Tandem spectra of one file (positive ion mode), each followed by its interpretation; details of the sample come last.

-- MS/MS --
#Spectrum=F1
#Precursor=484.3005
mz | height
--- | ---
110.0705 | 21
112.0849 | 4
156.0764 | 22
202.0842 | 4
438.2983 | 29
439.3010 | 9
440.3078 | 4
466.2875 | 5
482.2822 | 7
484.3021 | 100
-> C24H42N3O7+; most likely C24H41N3O7 as [M+H]+. No structure assigned. Class: Carboxylic acids and derivatives. This scan alone may not settle the call. Confidence 0.77. Elutes at 223 s.
Peaks:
- m/z 484.3021 precursor
- m/z 466.2875 C24H40N3O6+
- m/z 440.3078 C23H42N3O5+
- m/z 202.0842 C12H12NO2+
- m/z 156.0764 C6H10N3O2+
- m/z 112.0849 C5H10N3+
- m/z 110.0705 C5H8N3+

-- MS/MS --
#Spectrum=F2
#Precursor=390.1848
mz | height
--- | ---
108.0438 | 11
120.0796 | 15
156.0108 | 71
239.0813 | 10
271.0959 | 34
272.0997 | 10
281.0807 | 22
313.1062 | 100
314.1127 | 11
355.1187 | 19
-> No confident match or formula. Elutes at 230 s.

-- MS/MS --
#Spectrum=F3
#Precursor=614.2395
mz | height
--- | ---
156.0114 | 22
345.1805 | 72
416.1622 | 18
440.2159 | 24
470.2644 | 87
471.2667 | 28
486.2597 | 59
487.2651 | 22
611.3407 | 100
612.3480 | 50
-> No annotation. Elutes at 225 s.

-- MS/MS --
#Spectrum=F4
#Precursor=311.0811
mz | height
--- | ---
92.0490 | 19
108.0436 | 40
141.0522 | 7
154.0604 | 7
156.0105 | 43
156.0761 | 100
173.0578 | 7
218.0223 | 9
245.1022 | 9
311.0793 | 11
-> Likely Sulfadimethoxine, COc1cc(NS(=O)(=O)c2ccc(N)cc2)nc(OC)n1 (C12H14N4O4S, [M+H]+). Class: Benzene and substituted derivatives. Confidence 0.79. Elutes at 230 s.
Candidates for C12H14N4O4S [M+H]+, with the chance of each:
- Sulfadimethoxine, COc1cc(NS(=O)(=O)c2ccc(N)cc2)nc(OC)n1: 79%
- sulphamoprine, COc1cc(OC)nc(NS(=O)(=O)c2ccc(N)cc2)n1: 9%
- Sulfadoxine, COc1ncnc(NS(=O)(=O)c2ccc(N)cc2)c1OC: 5%
- none of these: 7%
Peaks:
- m/z 311.0793 precursor
- m/z 245.1022 C12H13N4O2+
- m/z 218.0223 C6H8N3O4S+
- m/z 156.0761 C6H10N3O2+
- m/z 156.0105 C6H6NO2S+
- m/z 154.0604 C6H8N3O2+
- m/z 108.0436 C6H6NO+
- m/z 92.0490 C6H6N+

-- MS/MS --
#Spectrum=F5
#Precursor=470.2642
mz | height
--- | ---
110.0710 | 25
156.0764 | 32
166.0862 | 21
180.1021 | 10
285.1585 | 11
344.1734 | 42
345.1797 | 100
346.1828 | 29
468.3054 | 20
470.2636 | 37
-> Ranked ion formulas (unconfirmed): C26H36N3O5+ (86% of fragment height). Elutes at 233 s.

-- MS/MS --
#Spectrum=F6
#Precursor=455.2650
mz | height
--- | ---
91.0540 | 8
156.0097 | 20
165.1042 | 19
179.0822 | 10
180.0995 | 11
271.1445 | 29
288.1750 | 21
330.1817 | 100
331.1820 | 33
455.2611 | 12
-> Ion formula probably C25H35N4O4+. This scan alone may not settle the call. Confidence 0.89. Elutes at 237 s.
Peaks:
- m/z 455.2611 precursor
- m/z 288.1750 C21H22N+
- m/z 271.1445 C16H19N2O2+
- m/z 91.0540 C7H7+

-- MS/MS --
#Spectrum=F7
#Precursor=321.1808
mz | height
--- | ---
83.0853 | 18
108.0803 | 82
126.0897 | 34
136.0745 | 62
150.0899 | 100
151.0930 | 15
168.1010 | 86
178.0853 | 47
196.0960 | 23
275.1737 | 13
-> Ion formula probably C17H25N2O4+. This ion alone may not settle the call. Confidence 0.58. Elutes at 236 s.
Peaks:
- m/z 275.1737 C16H23N2O2+
- m/z 196.0960 C10H14NO3+
- m/z 178.0853 C10H12NO2+
- m/z 168.1010 C9H14NO2+
- m/z 150.0899 C9H12NO+
- m/z 136.0745 C8H10NO+
- m/z 126.0897 C7H12NO+
- m/z 108.0803 C7H10N+
- m/z 83.0853 C6H11+

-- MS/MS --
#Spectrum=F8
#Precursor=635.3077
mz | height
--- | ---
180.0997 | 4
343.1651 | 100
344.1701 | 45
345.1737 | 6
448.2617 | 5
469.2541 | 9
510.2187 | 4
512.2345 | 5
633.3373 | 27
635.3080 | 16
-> Ion formula probably C34H43N4O8+. Confidence 0.53. Elutes at 227 s.
Peaks:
- m/z 635.3080 precursor
- m/z 512.2345 C27H34N3O7+
- m/z 510.2187 C27H32N3O7+
- m/z 180.0997 C10H14NO2+

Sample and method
Organism: Homo sapiens
Instrument: maXis
Preparation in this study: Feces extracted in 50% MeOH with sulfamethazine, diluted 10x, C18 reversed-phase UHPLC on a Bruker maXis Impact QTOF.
Method: C18 RP-UHPLC, Bruker maXis Impact
Extract: 50% methanol
Clinical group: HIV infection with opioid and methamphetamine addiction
Material: feces
Treatment: no buffer
Project: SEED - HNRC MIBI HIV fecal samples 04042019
